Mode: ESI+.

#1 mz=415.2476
STRONG (> 20 %): 45.0330 [C2H5O+]
MEDIUM (5–20 %): 89.0579 [C4H9O2+], 130.0478, 133.0845 [C6H13O3+], 353.1778 [C15H29O9+ (loss of C3H10O)]
WEAK (≤ 5 %): 43.0545 [C3H7+], 53.0377, 71.0847 [C5H11+], 85.1015, 120.0784, 121.0633, 125.0936 [C8H13O+], 130.0624, 176.0667, 179.0685, 240.0993, 240.1161, 345.1248
Result: [M+H]+ of C18H38O10; best candidate, uncertain: Nonaethylene glycol, OCCOCCOCCOCCOCCOCCOCCOCCOCCO. This ion alone may not settle the call. Estimated probability 0.58. Eluted at 412 s. CE 20.

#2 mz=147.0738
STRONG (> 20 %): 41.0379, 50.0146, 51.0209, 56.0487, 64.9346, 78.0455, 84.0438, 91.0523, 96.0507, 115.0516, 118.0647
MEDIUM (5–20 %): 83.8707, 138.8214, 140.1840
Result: Ion formula C5H11N2O3+; adduct and structure open. This ion alone may not settle the call. Eluted at 412 s. CE 20.

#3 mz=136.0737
STRONG (> 20 %): 44.0126 [CH2NO+ (loss of C7H8)], 69.0431, 91.0543 [C7H7+ (loss of CH3NO)], 92.0558
WEAK (≤ 5 %): 115.0177, 119.0045
Result: Ion formula C8H10NO+; adduct and structure open. A better scan would help confirm this. Estimated probability 0.96. Eluted at 412 s. CE 20.

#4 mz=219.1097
STRONG (> 20 %): 53.0367 [C4H5+], 56.0486 [C3H6N+], 65.0383 [C5H5+], 84.0429 [C4H6NO+], 91.0510 [C2H7N2O2+], 91.0602, 105.0685 [C8H9+], 128.0606, 130.0607, 131.0575, 135.0909 [C8H11N2+ (loss of C4H4O2)], 136.0740 [C8H10NO+ (loss of C4H5NO)], 175.0839 [C10H11N2O+ (loss of C2H4O)], 187.0726, 190.0956, 200.1968, 202.0692, 205.0720
Result: Likely formula C12H14N2O2 ([M+H]+, ion C12H15N2O2+). A better scan would help confirm this. Estimated probability 0.72. Eluted at 412 s. CE 20.

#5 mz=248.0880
STRONG (> 20 %): 45.0532, 56.0486 [C3H6N+], 84.0424 [C4H6NO+], 85.0275 [C4H5O2+], 91.0532 [C7H7+], 91.0631, 119.0591, 130.0486 [C5H8NO3+], 136.0731, 147.0945, 189.0507
MEDIUM (5–20 %): 102.0511, 159.0875, 174.1339, 188.9971, 198.9539, 202.0673, 224.0545
Result: Ion formula C13H14NO4+; adduct and structure open. A better scan would help confirm this. Estimated probability 0.97. Eluted at 412 s. CE 20.

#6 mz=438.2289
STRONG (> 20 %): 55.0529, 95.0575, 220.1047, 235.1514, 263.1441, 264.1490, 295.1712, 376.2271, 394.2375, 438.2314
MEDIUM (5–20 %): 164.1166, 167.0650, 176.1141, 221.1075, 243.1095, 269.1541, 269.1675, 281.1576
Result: Precursor loses CO2 to 394.2375, C8H13NO5 to 235.1514. Low-mass fragments fit 55.0529 C4H7+. Eluted at 413 s. CE 20.

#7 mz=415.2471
STRONG (> 20 %): 45.0330 [C2H5O+]
MEDIUM (5–20 %): 59.0494 [C3H7O+], 89.0589 [C4H9O2+], 103.0381 [C4H7O3+], 133.0836 [C6H13O3+]
WEAK (≤ 5 %): 61.0383, 130.0486, 248.0905, 259.0720, 262.0779
Result: [M+H]+ of C18H38O10; best candidate, uncertain: Nonaethylene glycol, OCCOCCOCCOCCOCCOCCOCCOCCOCCO. This ion alone may not settle the call. Estimated probability 0.59. Eluted at 413 s. CE 20.

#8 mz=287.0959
STRONG (> 20 %): 123.0506 [C4H8N2NaO+], 270.0687, 287.0965 [C13H16N2NaO4+ (precursor)]
MEDIUM (5–20 %): 151.0418, 152.0308 [C5H7NNaO3+], 169.0567 [C5H10N2NaO3+], 242.0760 [C12H13NNaO3+ (loss of CH3NO)], 271.0753
WEAK (≤ 5 %): 55.0181 [C3H3O+], 86.0951 [C5H12N+], 106.0255 [C4H5NNaO+], 116.0669, 127.1317, 151.0521, 159.0393, 168.9779, 181.9975, 270.1199
Result: [M+Na]+ of C13H16N2O4, probably Phenylacetylglutamine, NC(=O)CCC(NC(=O)Cc1ccccc1)C(=O)O. Estimated probability 0.89. Eluted at 413 s. CE 20.
Chance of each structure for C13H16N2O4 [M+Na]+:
- Phenylacetylglutamine, NC(=O)CCC(NC(=O)Cc1ccccc1)C(=O)O 89%
- none of these 11%

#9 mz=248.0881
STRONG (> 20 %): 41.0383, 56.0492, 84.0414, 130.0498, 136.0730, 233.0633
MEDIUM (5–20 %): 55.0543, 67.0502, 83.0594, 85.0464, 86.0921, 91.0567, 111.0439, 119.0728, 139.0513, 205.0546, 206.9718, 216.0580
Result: Ion formula C13H14NO4+; adduct and structure open. A better scan would help confirm this. Eluted at 413 s. CE 20.

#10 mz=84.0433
STRONG (> 20 %): 41.0385 [C3H5+ (loss of HNCO)], 56.0486 [C3H6N+ (loss of CO)]
MEDIUM (5–20 %): 55.0175 [C3H3O+ (loss of CH3N)]
Result: Tentative composition C4H6NO+. May be an in-source fragment. Estimated probability 0.78. Eluted at 413 s. CE 20.

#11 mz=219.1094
STRONG (> 20 %): 41.0376 [C3H5+], 54.0326 [C3H4N+], 56.0488 [C3H6N+], 65.0396 [C5H5+], 84.0451 [C4H6NO+], 91.0529 [C7H7+], 134.0958 [C9H12N+ (loss of C3H3NO2)], 136.0740 [C8H10NO+ (loss of C4H5NO)], 145.0883
MEDIUM (5–20 %): 42.0325 [C2H4N+], 43.0173 [C2H3O+], 53.0368 [C4H5+], 55.0157 [C3H3O+], 83.0597 [C4H7N2+], 103.0516, 158.0565, 174.1328, 175.0837 [C10H11N2O+ (loss of C2H4O)]
Result: Ion formula C12H15N2O2+; adduct and structure open. A better scan would help confirm this. Estimated probability 0.95. Eluted at 413 s. CE 20.

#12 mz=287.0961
STRONG (> 20 %): 287.0968 [C13H16N2NaO4+ (precursor)]
MEDIUM (5–20 %): 123.0502, 124.0465, 128.0675 [C4H11NNaO2+], 151.0463 [C5H8N2NaO2+], 152.0300 [C5H7NNaO3+], 153.0885, 160.0462, 175.0782, 242.0760 [C12H13NNaO3+ (loss of CH3NO)], 270.0703 [C13H13NNaO4+ (loss of NH3)]
WEAK (≤ 5 %): 118.0621 [C6H9NNa+], 124.0343, 138.0061, 168.1415, 169.0539, 243.1286, 271.0770
Result: [M+Na]+ of C13H16N2O4; a weak lead is Phenylacetylglutamine, NC(=O)CCC(NC(=O)Cc1ccccc1)C(=O)O or something close to it. Estimated probability 0.63. Eluted at 413 s. CE 20.
Chance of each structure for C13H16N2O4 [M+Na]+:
- Phenylacetylglutamine, NC(=O)CCC(NC(=O)Cc1ccccc1)C(=O)O 43%
- none of these 57%

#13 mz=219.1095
STRONG (> 20 %): 41.0376 [C3H5+], 56.0484 [C3H6N+], 65.0365 [C5H5+], 84.0428 [C4H6NO+], 91.0530 [C7H7+], 131.0483 [C9H7O+ (loss of C3H8N2O)], 136.0750 [C8H10NO+ (loss of C4H5NO)]
MEDIUM (5–20 %): 43.9556, 51.0247, 55.0176 [C3H3O+], 62.0145, 69.0325 [C4H5O+], 108.0422 [C6H6NO+], 115.0669, 137.0783, 149.0921, 161.0425, 202.0833 [C12H12NO2+ (loss of NH3)]
Result: Ion formula C12H15N2O2+; adduct and structure open. A better scan would help confirm this. Estimated probability 0.94. Eluted at 414 s. CE 20.

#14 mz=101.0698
STRONG (> 20 %): 41.0381 [C3H5+ (loss of CH4N2O)], 51.0199, 56.0488 [C3H6N+ (loss of CH3NO)]
MEDIUM (5–20 %): 52.0263, 83.9139
Result: Tentative composition C4H9N2O+. Estimated probability 0.90. Eluted at 414 s. CE 20.

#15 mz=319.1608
STRONG (> 20 %): 60.0802 [C3H10N+], 85.0275 [C4H5O2+], 130.0631 [C9H8N+], 176.0687 [C10H10NO2+], 319.1603 [C17H23N2O4+ (precursor)]
MEDIUM (5–20 %): 43.0166 [C2H3O+], 54.0393, 55.0551 [C4H7+], 57.0317 [C3H5O+], 131.0665, 144.0645 [C6H10NO3+], 260.0885 [C14H14NO4+ (loss of C3H9N)]
WEAK (≤ 5 %): 129.0768, 144.0791 [C10H10N+], 157.1212 [C9H17O2+], 185.1143 [C10H17O3+], 232.0956 [C13H14NO3+ (loss of C4H9NO)], 242.1391 [C12H20NO4+ (loss of C5H3N)]
Result: [M+H]+ of C17H22N2O4; best candidate, uncertain: C[N+](C)(C)CC(CC(=O)[O-])OC(=O)Cc1c[nH]c2ccccc12. Estimated probability 0.51. Eluted at 414 s. CE 20.
Chance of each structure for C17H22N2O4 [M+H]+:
- C[N+](C)(C)CC(CC(=O)[O-])OC(=O)Cc1c[nH]c2ccccc12 51%
- C[N+](C)(C)CC(CC(=O)[O-])OC(=O)Cn1ccc2ccccc21 (in silico) 3%
- none of these 46%

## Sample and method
Organism or sample type: Homo sapiens
MS platform: Bruker TIMS tof MS
Extract: FASP filtrate
Material: urine
This injection: sample source: Urine; chromatography: Reversed phase; Bruker Intensity Solo 1.8 C18-2 (2.1 × 100 mm 1.8 μm 90 Å)
Dataset: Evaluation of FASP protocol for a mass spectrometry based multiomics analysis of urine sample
